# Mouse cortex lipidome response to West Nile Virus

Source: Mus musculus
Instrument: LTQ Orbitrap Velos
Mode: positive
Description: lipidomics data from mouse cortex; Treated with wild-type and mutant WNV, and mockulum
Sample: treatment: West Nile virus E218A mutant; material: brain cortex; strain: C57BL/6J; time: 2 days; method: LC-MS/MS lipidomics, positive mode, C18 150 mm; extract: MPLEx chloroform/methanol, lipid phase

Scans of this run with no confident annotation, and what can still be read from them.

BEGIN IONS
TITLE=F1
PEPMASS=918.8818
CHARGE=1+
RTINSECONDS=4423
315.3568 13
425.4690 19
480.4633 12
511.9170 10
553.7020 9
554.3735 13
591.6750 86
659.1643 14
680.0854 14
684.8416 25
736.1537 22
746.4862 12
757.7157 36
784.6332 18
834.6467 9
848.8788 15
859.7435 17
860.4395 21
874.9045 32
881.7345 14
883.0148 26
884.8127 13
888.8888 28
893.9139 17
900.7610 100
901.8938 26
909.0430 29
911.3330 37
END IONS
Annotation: Tentative composition C59H116NO5+. A better scan would help confirm this.

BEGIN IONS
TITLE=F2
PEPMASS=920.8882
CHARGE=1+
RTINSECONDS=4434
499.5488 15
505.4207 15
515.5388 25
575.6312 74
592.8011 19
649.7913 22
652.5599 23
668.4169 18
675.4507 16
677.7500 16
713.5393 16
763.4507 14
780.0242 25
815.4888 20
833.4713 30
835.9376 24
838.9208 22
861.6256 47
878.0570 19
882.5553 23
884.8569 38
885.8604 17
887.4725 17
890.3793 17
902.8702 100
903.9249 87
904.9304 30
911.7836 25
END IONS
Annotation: Tentative composition C59H116NO5+. What was isolated is the M+2 isotope of that ion.

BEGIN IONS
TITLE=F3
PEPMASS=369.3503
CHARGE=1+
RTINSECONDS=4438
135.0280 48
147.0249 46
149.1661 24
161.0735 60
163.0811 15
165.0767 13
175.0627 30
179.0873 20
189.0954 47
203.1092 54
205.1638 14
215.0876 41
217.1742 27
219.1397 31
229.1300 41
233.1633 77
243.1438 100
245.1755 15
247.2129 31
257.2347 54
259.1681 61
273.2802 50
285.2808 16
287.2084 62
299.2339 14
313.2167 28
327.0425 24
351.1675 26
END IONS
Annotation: Ion formula C27H45+; adduct and structure open. A better scan would help confirm this. Much of the strong signal is not assigned to this ion.
